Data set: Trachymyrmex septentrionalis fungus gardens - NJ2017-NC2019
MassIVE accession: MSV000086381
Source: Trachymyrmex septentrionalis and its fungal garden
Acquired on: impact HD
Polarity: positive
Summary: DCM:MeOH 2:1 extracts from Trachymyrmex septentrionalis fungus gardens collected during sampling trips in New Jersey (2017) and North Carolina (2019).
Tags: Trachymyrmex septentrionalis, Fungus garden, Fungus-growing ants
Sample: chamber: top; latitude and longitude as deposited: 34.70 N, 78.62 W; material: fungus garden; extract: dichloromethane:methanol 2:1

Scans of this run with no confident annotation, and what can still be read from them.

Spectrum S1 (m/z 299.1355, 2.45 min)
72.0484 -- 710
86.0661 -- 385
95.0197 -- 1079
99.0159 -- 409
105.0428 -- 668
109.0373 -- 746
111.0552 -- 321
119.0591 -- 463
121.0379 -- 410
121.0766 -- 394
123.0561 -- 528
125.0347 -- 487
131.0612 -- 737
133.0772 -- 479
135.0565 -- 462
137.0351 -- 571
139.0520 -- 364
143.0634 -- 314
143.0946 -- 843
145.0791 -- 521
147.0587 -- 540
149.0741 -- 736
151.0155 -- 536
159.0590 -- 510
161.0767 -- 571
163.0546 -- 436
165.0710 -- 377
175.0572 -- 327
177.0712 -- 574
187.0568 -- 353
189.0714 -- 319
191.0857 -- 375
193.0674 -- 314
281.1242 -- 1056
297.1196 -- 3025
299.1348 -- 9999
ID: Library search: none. No confident formula. Mass differences fit H2O to 281.1242. By mass alone: 125.0347 C5H5N2O2+, 111.0552 C5H7N2O+.

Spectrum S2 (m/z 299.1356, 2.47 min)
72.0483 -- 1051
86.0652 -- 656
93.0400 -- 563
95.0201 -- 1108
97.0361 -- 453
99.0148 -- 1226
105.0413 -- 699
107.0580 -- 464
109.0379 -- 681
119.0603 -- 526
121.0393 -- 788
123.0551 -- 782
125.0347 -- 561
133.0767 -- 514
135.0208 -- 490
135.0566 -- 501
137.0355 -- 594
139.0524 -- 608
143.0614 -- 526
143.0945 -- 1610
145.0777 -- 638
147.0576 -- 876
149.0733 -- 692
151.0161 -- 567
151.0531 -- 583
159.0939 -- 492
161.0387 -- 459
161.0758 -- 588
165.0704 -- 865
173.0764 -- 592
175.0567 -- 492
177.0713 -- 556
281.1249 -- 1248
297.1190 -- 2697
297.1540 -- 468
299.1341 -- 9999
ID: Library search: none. Ranked ion formulas (unconfirmed): C12H19N4O5+ (31% of fragment height). Mass differences fit H2O to 281.1249. By mass alone: 125.0347 C5H5N2O2+, 123.0551 C6H7N2O+, 121.0393 C6H5N2O+, 119.0603 C7H7N2+.

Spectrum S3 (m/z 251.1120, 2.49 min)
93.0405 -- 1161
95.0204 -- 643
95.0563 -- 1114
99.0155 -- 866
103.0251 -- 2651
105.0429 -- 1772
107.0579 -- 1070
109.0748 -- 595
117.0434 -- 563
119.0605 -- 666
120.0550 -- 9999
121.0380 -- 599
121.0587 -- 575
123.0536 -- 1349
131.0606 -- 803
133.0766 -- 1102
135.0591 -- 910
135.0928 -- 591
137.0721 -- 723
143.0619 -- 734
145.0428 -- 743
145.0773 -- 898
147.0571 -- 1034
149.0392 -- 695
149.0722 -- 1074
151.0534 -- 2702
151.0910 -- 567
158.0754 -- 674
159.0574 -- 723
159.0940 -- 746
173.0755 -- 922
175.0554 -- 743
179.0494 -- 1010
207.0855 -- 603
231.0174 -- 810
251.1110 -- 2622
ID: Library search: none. No confident formula.

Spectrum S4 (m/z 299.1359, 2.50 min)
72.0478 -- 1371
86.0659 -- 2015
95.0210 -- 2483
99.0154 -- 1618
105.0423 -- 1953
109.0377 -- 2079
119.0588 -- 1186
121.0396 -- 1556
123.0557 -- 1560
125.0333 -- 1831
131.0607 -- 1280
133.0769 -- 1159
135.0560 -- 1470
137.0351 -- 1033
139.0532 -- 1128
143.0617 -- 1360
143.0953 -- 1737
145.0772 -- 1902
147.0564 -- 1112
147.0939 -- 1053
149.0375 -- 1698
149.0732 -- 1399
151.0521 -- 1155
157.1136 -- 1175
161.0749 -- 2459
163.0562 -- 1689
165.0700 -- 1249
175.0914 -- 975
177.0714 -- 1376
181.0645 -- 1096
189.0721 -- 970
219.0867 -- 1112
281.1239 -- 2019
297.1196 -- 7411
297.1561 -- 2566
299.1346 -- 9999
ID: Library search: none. No confident formula. Mass differences fit H2O to 281.1239. By mass alone: 123.0557 C6H7N2O+.

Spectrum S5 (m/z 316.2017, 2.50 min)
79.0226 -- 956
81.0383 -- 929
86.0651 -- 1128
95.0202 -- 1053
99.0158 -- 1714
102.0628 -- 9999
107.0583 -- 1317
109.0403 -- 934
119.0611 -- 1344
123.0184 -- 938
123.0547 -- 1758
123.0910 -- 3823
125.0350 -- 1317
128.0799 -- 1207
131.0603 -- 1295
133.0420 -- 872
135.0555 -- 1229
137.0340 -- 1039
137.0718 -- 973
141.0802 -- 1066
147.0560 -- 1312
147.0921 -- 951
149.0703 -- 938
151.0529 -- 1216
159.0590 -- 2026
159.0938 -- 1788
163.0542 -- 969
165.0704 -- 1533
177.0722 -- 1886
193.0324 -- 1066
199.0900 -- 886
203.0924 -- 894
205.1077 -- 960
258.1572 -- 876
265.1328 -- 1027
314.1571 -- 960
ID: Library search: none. No confident formula. By mass alone: 147.0921 C9H11N2+, 125.0350 C5H5N2O2+.

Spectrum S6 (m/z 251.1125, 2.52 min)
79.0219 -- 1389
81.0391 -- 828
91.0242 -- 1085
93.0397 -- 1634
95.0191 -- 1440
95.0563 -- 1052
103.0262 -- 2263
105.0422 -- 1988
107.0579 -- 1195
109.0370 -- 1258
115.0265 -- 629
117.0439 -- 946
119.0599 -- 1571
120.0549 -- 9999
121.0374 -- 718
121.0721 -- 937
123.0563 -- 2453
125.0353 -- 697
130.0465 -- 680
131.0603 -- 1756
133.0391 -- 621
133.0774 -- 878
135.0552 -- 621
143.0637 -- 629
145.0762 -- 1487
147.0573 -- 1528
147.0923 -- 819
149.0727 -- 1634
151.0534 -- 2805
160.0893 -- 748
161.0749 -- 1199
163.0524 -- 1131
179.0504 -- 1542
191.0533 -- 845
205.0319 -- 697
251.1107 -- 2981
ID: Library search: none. No confident formula. By mass alone: 145.0762 C9H9N2+, 133.0391 C7H5N2O+.

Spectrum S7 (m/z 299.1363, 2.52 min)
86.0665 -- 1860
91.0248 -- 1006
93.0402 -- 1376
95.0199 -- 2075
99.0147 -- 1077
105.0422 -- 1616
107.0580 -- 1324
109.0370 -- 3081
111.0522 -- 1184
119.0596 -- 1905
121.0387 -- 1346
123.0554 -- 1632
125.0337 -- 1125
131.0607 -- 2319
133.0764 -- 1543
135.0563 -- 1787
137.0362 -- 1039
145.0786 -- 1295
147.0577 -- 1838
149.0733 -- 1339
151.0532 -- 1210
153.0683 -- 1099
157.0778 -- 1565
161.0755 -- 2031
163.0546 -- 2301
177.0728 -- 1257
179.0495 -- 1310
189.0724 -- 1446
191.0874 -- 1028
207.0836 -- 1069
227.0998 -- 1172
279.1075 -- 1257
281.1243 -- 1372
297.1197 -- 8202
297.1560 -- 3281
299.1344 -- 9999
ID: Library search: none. No confident formula. Mass differences fit H2O to 281.1243. By mass alone: 123.0554 C6H7N2O+.

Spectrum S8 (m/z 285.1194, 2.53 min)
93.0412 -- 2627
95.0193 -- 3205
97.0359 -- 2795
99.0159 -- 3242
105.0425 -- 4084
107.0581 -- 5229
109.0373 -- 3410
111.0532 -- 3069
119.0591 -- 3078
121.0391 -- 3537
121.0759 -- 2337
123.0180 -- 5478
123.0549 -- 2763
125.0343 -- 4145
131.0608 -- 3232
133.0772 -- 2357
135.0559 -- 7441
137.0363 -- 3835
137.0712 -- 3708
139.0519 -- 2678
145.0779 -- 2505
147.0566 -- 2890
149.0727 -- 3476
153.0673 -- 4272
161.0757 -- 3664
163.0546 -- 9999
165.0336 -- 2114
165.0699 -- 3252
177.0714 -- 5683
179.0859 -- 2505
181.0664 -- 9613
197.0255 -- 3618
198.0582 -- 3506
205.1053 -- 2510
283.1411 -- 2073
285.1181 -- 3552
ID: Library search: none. No confident formula. By mass alone: 137.0712 C7H9N2O+, 125.0343 C5H5N2O2+, 123.0549 C6H7N2O+, 121.0759 C7H9N2+.

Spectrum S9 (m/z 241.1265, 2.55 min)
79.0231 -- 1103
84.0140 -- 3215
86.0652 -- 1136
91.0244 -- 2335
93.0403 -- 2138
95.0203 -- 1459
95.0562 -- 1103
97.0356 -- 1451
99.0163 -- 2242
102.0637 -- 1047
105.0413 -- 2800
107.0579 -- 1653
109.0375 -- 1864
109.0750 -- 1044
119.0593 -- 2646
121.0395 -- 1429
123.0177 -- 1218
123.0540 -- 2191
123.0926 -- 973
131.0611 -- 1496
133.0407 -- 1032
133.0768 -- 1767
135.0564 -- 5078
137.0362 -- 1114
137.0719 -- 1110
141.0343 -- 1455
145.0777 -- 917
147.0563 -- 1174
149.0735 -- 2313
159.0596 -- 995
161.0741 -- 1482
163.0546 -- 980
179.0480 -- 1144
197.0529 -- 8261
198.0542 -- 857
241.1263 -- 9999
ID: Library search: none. No confident formula.

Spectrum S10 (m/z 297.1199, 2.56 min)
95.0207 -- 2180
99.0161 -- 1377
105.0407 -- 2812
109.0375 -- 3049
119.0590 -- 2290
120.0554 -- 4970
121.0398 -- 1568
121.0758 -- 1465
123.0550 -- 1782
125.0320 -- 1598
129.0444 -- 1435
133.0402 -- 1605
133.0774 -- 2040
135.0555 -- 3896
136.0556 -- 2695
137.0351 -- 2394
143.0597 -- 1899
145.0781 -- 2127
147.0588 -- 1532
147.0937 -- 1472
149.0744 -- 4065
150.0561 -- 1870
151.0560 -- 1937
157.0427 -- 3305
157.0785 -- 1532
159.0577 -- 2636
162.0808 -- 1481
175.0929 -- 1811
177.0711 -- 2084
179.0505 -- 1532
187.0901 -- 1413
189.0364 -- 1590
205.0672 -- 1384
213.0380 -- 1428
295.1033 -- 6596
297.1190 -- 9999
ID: Best ion formula, uncertain: C12H17N4O5+.

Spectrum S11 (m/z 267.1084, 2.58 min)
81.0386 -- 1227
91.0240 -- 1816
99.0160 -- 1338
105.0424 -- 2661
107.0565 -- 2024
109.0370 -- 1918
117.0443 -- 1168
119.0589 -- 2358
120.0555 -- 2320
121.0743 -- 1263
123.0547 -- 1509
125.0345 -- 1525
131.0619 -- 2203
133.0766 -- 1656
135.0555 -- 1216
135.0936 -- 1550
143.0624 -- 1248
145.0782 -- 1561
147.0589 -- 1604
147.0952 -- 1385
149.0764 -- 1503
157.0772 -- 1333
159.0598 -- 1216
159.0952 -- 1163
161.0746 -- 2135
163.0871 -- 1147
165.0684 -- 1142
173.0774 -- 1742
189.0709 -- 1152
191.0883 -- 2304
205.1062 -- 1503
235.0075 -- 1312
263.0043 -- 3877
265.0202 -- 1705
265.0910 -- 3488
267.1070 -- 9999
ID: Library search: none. No confident formula. By mass alone: 125.0345 C5H5N2O2+, 120.0555 C6H6N3+, 117.0443 C7H5N2+.

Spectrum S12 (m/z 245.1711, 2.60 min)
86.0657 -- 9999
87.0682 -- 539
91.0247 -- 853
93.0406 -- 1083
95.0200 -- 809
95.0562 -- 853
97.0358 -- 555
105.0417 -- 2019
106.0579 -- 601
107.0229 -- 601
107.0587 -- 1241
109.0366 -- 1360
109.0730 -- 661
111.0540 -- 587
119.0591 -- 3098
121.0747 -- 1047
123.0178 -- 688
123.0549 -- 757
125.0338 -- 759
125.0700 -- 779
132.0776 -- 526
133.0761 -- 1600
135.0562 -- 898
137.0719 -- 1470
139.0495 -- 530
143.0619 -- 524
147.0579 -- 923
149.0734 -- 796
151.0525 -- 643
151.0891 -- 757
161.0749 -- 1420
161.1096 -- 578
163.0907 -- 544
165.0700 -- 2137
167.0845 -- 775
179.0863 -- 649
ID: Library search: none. No confident formula.

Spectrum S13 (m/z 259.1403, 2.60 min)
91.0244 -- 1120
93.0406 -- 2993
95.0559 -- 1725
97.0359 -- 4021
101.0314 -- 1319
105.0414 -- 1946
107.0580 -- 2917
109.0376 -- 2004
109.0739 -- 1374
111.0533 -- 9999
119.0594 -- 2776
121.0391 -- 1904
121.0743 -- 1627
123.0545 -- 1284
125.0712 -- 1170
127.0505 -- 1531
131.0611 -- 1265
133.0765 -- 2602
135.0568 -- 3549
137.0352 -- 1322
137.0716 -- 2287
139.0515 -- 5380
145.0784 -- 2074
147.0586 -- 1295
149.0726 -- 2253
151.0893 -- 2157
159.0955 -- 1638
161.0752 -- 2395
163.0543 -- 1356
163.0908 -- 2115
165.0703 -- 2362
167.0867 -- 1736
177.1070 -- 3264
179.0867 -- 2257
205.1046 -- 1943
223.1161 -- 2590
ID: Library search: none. No confident formula. By mass alone: 127.0505 C5H7N2O2+, 125.0712 C6H9N2O+.

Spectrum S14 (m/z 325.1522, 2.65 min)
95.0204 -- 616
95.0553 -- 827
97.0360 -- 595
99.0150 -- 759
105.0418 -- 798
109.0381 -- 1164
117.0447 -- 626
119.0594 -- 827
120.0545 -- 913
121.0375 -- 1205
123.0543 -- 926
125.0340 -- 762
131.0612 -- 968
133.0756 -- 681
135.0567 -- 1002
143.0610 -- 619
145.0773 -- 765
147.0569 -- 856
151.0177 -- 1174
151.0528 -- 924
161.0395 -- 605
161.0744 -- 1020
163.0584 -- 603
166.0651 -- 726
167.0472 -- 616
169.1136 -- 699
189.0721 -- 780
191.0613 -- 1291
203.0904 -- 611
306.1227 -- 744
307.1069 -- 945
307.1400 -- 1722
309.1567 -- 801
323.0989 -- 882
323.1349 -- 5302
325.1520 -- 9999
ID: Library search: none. No confident formula. Mass differences fit H2O to 307.1400. By mass alone: 117.0447 C7H5N2+.

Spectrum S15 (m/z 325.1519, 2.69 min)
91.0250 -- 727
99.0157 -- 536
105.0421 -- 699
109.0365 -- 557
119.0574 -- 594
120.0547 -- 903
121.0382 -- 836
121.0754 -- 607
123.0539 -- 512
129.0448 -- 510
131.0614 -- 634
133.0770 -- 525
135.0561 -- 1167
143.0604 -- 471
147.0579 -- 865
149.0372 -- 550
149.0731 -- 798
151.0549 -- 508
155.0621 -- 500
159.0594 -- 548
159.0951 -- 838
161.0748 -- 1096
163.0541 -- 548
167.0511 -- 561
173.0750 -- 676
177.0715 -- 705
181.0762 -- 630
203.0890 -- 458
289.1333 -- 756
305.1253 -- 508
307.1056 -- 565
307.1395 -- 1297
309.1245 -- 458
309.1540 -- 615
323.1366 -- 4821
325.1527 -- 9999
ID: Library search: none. No confident formula. Mass differences fit H2O to 307.1395. By mass alone: 143.0604 C9H7N2+, 129.0448 C8H5N2+.

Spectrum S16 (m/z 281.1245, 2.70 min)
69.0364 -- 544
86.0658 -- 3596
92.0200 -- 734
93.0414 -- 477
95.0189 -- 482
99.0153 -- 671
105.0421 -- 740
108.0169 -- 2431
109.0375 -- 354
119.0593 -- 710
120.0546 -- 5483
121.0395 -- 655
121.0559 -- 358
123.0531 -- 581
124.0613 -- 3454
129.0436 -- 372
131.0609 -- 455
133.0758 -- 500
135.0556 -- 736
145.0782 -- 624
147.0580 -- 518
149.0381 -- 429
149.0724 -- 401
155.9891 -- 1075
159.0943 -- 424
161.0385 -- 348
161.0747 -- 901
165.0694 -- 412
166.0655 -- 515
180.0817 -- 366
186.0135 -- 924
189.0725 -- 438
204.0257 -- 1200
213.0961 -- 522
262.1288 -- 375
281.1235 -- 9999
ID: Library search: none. No confident formula.
